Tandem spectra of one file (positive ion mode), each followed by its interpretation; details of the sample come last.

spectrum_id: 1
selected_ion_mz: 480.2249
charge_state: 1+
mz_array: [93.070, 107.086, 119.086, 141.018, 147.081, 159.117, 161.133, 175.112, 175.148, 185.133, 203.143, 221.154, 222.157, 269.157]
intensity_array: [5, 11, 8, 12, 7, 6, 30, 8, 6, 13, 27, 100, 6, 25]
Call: Best ion formula, uncertain: C24H34NO9+. This scan alone may not settle the call. Confidence 0.68. Elutes at 3.4 min.
Fragment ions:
  93.070 C7H9+
  107.086 C8H11+
  119.086 C9H11+
  141.018 C6H5O4+
  147.081 C10H11O+
  159.117 C12H15+
  161.133 C12H17+
  175.112 C12H15O+
  175.148 C13H19+
  185.133 C14H17+
  203.143 C14H19O+
  221.154 C14H21O2+

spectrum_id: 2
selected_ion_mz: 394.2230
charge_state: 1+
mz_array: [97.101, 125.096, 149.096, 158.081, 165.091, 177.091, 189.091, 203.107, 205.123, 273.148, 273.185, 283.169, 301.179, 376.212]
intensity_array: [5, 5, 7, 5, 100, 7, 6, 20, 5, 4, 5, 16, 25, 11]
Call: Ion C21H32NO6+, likely [M+H]+ of C21H31NO6; structure open. Confidence 0.87. Elutes at 3.7 min.
Fragment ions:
  97.101 C7H13+
  125.096 C8H13O+
  149.096 C10H13O+
  158.081 C7H12NO3+
  165.091 C10H13O2+
  177.091 C11H13O2+
  189.091 C12H13O2+
  203.107 C13H15O2+
  205.123 C13H17O2+
  273.148 C17H21O3+
  273.185 C18H25O2+
  283.169 C19H23O2+
  301.179 C19H25O3+
  376.212 C21H30NO5+

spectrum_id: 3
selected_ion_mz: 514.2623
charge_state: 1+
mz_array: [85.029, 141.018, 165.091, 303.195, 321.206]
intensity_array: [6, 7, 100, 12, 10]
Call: Ion C25H40NO10+, likely [M+NH4]+ of C25H36O10; structure open. Likely class: Organooxygen compounds. This scan alone may not settle the call. Confidence 0.90. Elutes at 3.8 min.
Candidates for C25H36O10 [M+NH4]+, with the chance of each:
  alpha-CMBHC glucuronide, Cc1c(C)c2c(c(C)c1OC1OC(C(=O)O)C(O)C(O)C1O)CCC(C)(CCCC(C)C(=O)O)O2, p=0.29
  Cc1c(C)c2c(c(C)c1O)CCC(C)(CCCC(C)C(=O)OC1OC(C(=O)O)C(O)C(O)C1O)O2 (in silico), p=0.04
  not listed, p=0.67
Fragment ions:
  85.029 C4H5O2+
  141.018 C6H5O4+
  165.091 C10H13O2+
  303.195 C19H27O3+
  321.206 C19H29O4+

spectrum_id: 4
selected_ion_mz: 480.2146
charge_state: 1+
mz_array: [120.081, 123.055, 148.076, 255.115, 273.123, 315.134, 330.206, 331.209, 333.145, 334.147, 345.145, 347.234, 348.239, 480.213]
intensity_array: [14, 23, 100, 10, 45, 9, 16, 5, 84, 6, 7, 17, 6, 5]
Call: Best ion formula, uncertain: C26H30N3O6+. Confidence 0.64. Elutes at 3.9 min.
Fragment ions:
  120.081 C8H10N+
  123.055 C6H7N2O+
  148.076 C9H10NO+
  273.123 C15H17N2O3+
  315.134 C17H19N2O4+
  333.145 C17H21N2O5+
  345.145 C18H21N2O5+
  480.213 C26H30N3O6+ (precursor)

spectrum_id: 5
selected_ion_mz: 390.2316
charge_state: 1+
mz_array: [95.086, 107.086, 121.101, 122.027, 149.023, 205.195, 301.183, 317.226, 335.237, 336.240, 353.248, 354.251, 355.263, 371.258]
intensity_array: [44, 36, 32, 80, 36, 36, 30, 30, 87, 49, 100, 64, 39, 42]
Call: Small ions: 121.101 C9H13+, 107.086 C8H11+, 95.086 C7H11+. Elutes at 3.9 min.

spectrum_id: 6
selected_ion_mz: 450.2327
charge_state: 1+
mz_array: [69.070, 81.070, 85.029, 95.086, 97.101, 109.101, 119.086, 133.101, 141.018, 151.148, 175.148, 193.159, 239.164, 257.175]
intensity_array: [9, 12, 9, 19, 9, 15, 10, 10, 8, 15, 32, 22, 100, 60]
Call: Tentative formulas, best first: C20H36NO10+ 0.73. Top candidate: [M+NH4]+ of C20H32O10. Under C20H36NO10+: fragment formulas: 257.175 C14H25O4+, 239.164 C14H23O3+, 193.159 C13H21O+, 175.148 C13H19+, 151.148 C11H19+, 141.018 C6H5O4+, 133.101 C10H13+, 119.086 C9H11+, 109.101 C8H13+, 97.101 C7H13+, 95.086 C7H11+, 85.029 C4H5O2+, 81.070 C6H9+, 69.070 C5H9+. Elutes at 4.0 min.

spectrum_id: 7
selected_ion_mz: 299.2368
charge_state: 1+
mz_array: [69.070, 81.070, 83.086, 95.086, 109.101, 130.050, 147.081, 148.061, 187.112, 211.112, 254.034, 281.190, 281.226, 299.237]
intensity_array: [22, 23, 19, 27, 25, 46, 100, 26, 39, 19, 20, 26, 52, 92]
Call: Best ion formula, uncertain: C21H31O+. Confidence 0.89. Elutes at 4.1 min.
Fragment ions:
  69.070 C5H9+
  81.070 C6H9+
  83.086 C6H11+
  95.086 C7H11+
  109.101 C8H13+
  147.081 C10H11O+
  187.112 C13H15O+
  281.226 C21H29+
  299.237 C21H31O+ (precursor)

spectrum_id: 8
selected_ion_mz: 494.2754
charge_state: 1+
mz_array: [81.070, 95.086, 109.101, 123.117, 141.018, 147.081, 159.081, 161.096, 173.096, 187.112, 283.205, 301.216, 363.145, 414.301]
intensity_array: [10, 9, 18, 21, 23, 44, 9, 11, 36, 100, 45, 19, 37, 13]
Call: Tentative formulas, best first: C26H40NO8+ 0.73. Under C26H40NO8+: assigned ions: 363.145 C19H23O7+, 301.216 C20H29O2+, 283.205 C20H27O+, 187.112 C13H15O+, 173.096 C12H13O+, 161.096 C11H13O+, 159.081 C11H11O+, 147.081 C10H11O+, 141.018 C6H5O4+, 123.117 C9H15+, 109.101 C8H13+, 95.086 C7H11+, 81.070 C6H9+. Elutes at 4.1 min.

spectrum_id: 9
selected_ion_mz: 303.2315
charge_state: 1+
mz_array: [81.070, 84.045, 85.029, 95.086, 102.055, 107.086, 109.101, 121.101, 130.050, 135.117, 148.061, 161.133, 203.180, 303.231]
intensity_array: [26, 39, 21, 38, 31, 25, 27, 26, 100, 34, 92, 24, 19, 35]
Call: The ion is C20H31O2+. Confidence 1.00. Elutes at 4.2 min.
Fragment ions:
  81.070 C6H9+
  85.029 C4H5O2+
  95.086 C7H11+
  107.086 C8H11+
  109.101 C8H13+
  121.101 C9H13+
  135.117 C10H15+
  161.133 C12H17+
  203.180 C15H23+
  303.231 C20H31O2+ (precursor)

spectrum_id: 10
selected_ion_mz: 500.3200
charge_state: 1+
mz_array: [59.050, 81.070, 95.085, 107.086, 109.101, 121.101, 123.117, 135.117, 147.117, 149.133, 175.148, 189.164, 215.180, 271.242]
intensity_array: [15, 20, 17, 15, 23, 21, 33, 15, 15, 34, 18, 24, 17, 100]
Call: Best ion formula, uncertain: C26H46NO8+. Confidence 0.70. Elutes at 4.2 min.
Fragment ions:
  59.050 C3H7O+
  81.070 C6H9+
  95.085 C7H11+
  107.086 C8H11+
  109.101 C8H13+
  121.101 C9H13+
  123.117 C9H15+
  135.117 C10H15+
  147.117 C11H15+
  149.133 C11H17+
  175.148 C13H19+
  189.164 C14H21+
  215.180 C16H23+
  271.242 C20H31+

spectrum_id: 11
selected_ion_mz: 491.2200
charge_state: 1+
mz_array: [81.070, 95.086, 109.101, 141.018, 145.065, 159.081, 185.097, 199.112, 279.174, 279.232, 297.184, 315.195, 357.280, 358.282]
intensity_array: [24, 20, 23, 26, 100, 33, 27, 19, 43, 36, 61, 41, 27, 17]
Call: Small ions: 109.101 C8H13+, 95.086 C7H11+, 81.070 C6H9+. Tentative formulas, best first: C26H36O7P+ 0.26. Elutes at 4.2 min.

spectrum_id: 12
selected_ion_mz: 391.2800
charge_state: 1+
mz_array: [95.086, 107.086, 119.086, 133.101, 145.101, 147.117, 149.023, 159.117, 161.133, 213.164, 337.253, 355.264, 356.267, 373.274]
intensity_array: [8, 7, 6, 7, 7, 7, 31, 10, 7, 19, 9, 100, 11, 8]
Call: Small ions: 161.133 C12H17+, 159.117 C12H15+, 147.117 C11H15+, 145.101 C11H13+, 133.101 C10H13+, 119.086 C9H11+, 107.086 C8H11+, 95.086 C7H11+. Elutes at 4.3 min.

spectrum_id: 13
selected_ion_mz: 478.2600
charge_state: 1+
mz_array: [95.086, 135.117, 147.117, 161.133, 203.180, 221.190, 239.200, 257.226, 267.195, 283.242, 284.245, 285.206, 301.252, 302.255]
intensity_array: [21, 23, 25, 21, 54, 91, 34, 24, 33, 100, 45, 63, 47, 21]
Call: Small ions: 161.133 C12H17+, 147.117 C11H15+, 135.117 C10H15+, 95.086 C7H11+. Elutes at 4.3 min.

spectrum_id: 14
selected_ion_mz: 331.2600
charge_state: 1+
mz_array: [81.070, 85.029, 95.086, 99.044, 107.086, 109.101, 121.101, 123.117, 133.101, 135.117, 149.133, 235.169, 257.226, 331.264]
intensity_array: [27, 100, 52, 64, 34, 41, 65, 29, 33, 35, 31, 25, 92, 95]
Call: Small ions: 149.133 C11H17+, 135.117 C10H15+, 123.117 C9H15+, 121.101 C9H13+, 109.101 C8H13+, 107.086 C8H11+, 95.086 C7H11+, 85.029 C4H5O2+, 81.070 C6H9+. Elutes at 4.4 min.

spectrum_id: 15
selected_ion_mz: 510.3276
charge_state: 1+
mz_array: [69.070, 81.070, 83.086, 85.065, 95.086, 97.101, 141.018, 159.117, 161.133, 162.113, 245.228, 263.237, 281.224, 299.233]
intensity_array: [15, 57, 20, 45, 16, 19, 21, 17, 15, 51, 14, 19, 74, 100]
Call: The ion is C24H48NO10+. This scan alone may not settle the call. Confidence 0.91. Elutes at 4.4 min.
Fragment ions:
  69.070 C5H9+
  81.070 C6H9+
  83.086 C6H11+
  85.065 C5H9O+
  95.086 C7H11+
  97.101 C7H13+
  141.018 C6H5O4+
  159.117 C12H15+
  161.133 C12H17+
  162.113 C7H16NO3+
  245.228 C18H29+
  263.237 C18H31O+

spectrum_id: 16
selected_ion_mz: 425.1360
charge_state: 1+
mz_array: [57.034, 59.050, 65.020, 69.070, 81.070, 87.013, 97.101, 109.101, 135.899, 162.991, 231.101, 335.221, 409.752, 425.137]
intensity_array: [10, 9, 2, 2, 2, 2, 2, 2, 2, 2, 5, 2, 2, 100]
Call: Ion C22H26KO6+, likely [M+K]+ of C22H26O6; structure open. Another ion of the same compound would help confirm this. Confidence 0.82. Elutes at 4.5 min.
Fragment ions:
  57.034 C3H5O+
  59.050 C3H7O+
  69.070 C5H9+
  81.070 C6H9+
  97.101 C7H13+
  109.101 C8H13+
  231.101 C14H15O3+
  425.137 C22H26KO6+ (precursor)

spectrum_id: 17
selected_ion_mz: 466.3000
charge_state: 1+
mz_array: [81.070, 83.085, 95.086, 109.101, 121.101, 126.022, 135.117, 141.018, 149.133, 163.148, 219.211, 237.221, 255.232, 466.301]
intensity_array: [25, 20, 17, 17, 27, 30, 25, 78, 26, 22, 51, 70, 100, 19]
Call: Ion C22H44NO9+, likely [M+NH4]+ of C22H40O9; structure open. Confidence 0.77. Elutes at 4.5 min.
Fragment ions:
  81.070 C6H9+
  83.085 C6H11+
  95.086 C7H11+
  109.101 C8H13+
  121.101 C9H13+
  135.117 C10H15+
  141.018 C6H5O4+
  149.133 C11H17+
  163.148 C12H19+
  219.211 C16H27+
  237.221 C16H29O+
  255.232 C16H31O2+
  466.301 C22H44NO9+ (precursor)

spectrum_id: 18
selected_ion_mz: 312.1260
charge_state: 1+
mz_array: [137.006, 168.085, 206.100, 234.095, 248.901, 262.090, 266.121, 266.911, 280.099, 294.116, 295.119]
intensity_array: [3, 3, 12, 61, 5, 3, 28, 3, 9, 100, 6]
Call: Best ion formula, uncertain: C15H22NO4S+. Confidence 0.79. Elutes at 4.5 min.
Fragment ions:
  206.100 C12H16NS+
  234.095 C13H16NOS+
  266.121 C14H20NO2S+
  280.099 C14H18NO3S+
  294.116 C15H20NO3S+

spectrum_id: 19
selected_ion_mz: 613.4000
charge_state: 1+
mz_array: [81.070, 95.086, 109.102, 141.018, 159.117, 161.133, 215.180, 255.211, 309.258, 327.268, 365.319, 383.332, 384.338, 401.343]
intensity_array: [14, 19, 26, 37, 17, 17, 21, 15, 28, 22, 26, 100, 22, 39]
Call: Small ions: 161.133 C12H17+, 159.117 C12H15+, 109.102 C8H13+, 95.086 C7H11+, 81.070 C6H9+. Tentative formulas, best first: C39H53N2O4+ 0.08. Elutes at 4.5 min.

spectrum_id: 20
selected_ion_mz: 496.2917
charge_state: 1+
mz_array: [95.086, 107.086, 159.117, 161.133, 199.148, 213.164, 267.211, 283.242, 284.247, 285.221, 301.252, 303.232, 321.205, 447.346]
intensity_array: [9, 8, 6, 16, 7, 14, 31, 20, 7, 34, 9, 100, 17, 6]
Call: Ion C26H42NO8+, likely [M+NH4]+ of C26H38O8; structure open. Confidence 0.72. Elutes at 4.6 min.
Fragment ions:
  95.086 C7H11+
  107.086 C8H11+
  159.117 C12H15+
  161.133 C12H17+
  199.148 C15H19+
  213.164 C16H21+
  267.211 C20H27+
  283.242 C21H31+
  285.221 C20H29O+
  301.252 C21H33O+
  303.232 C20H31O2+
  321.205 C19H29O4+

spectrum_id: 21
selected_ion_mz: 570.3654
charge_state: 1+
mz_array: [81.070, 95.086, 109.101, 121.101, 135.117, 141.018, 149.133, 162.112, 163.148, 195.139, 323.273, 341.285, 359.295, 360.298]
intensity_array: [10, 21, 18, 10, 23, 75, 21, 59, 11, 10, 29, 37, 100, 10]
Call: Small ions: 163.148 C12H19+, 149.133 C11H17+, 135.117 C10H15+, 121.101 C9H13+, 109.101 C8H13+, 95.086 C7H11+, 81.070 C6H9+. Elutes at 4.8 min.

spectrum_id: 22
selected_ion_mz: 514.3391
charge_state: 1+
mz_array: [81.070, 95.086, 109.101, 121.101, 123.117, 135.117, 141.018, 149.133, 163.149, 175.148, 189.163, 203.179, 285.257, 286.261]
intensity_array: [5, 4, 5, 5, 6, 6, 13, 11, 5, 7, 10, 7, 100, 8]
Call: Tentatively Pregnanediol glucuronide, CC(O)C1CCC2C3CCC4CC(OC5OC(C(=O)O)C(O)C(O)C5O)CCC4(C)C3CCC12C or a related isomer (C27H44O8, [M+NH4]+). Likely class: Steroids and steroid derivatives. Confidence 0.57. Elutes at 4.8 min.
Candidates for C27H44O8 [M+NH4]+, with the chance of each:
  Pregnanediol glucuronide, CC(O)C1CCC2C3CCC4CC(OC5OC(C(=O)O)C(O)C(O)C5O)CCC4(C)C3CCC12C, p=0.57
  CC(O)C1CCC2C3CCC4CC(OC5C(O)OC(C(=O)O)C(O)C5O)CCC4(C)C3CCC12C, p=0.04
  CC1CC2CC(OC3OC(C(=O)O)C(O)C(O)C3O)CCC2(C)C2CCC3(C)C(CCC3(C)O)C12, p=0.03
  CC(OC1OC(C(=O)O)C(O)C(O)C1O)C1CCC2C3CCC4CC(O)CCC4(C)C3CCC12C (in silico), p=0.03
  not listed, p=0.33
Fragment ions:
  81.070 C6H9+
  95.086 C7H11+
  109.101 C8H13+
  121.101 C9H13+
  123.117 C9H15+
  135.117 C10H15+
  141.018 C6H5O4+
  149.133 C11H17+
  163.149 C12H19+
  175.148 C13H19+
  189.163 C14H21+
  203.179 C15H23+
  285.257 C21H33+

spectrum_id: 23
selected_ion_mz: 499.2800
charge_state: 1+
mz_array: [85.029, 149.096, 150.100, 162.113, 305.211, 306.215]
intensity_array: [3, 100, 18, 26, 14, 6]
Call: Tentative formulas, best first: C28H39N2O6+ 0.41. Elutes at 4.8 min.

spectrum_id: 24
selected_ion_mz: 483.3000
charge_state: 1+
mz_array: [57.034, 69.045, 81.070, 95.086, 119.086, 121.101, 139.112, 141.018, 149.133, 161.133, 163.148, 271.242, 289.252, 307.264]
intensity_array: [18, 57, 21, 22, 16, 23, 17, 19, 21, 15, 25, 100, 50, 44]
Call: Small ions: 163.148 C12H19+, 161.133 C12H17+, 149.133 C11H17+, 121.101 C9H13+, 119.086 C9H11+, 95.086 C7H11+, 81.070 C6H9+, 69.045 C3H5N2+, 57.034 C3H5O+. Tentative formulas, best first: C32H39N2O2+ 0.13. Elutes at 4.9 min.

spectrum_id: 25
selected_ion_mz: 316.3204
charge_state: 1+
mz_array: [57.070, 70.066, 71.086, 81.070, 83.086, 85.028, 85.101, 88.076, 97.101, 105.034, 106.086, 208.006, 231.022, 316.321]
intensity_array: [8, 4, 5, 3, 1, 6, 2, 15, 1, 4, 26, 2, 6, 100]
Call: The ion is C19H42NO2+. This scan alone may not settle the call. Confidence 0.92. Elutes at 5.0 min.
Fragment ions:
  57.070 C4H9+
  71.086 C5H11+
  81.070 C6H9+
  83.086 C6H11+
  85.101 C6H13+
  97.101 C7H13+
  316.321 C19H42NO2+ (precursor)

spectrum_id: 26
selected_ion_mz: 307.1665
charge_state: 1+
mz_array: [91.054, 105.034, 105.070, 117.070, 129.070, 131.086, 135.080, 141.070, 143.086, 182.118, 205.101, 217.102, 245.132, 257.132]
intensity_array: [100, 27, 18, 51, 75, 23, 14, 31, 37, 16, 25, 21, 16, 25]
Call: Best ion formula, uncertain: C19H24NaO2+. Another ion of the same compound would help confirm this. Confidence 0.72. Elutes at 5.1 min.
Fragment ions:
  91.054 C7H7+
  105.034 C7H5O+
  105.070 C8H9+
  117.070 C9H9+
  129.070 C10H9+
  131.086 C10H11+
  135.080 C9H11O+
  141.070 C11H9+
  143.086 C11H11+
  205.101 C16H13+

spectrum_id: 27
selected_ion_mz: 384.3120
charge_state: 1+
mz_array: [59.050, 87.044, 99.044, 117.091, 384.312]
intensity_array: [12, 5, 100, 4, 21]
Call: Likely the lipid CAR 15:1 (C22H42NO4, [M]+). Confidence 0.76. Elutes at 5.2 min.
Fragment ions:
  59.050 C3H7O+
  87.044 C4H7O2+
  99.044 C5H7O2+
  384.312 C22H42NO4+ (precursor)

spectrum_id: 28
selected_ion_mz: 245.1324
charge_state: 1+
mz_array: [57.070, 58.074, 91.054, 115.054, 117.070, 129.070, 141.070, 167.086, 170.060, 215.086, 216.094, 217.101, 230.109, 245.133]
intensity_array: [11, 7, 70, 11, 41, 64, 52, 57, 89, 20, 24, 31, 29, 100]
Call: The ion is C19H17+. Confidence 1.00. Elutes at 5.4 min.
Fragment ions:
  57.070 C4H9+
  91.054 C7H7+
  115.054 C9H7+
  117.070 C9H9+
  129.070 C10H9+
  141.070 C11H9+
  167.086 C13H11+
  215.086 C17H11+
  216.094 C17H12+•
  217.101 C17H13+
  230.109 C18H14+•
  245.133 C19H17+ (precursor)

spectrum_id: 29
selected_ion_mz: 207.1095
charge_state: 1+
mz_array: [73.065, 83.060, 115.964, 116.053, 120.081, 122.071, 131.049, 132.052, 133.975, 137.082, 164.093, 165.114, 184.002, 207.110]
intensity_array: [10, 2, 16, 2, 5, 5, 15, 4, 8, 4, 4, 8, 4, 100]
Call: Small ions: 83.060 C4H7N2+, 73.065 C4H9O+. Elutes at 6.1 min.

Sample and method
Organism: Homo sapiens
Acquired on: Q Exactive
Method: C18 positive ESI, Q Exactive
Extract: methanol
Material: urine
Clinical group: healthy
Title: Amerindians UrbanizationGradient
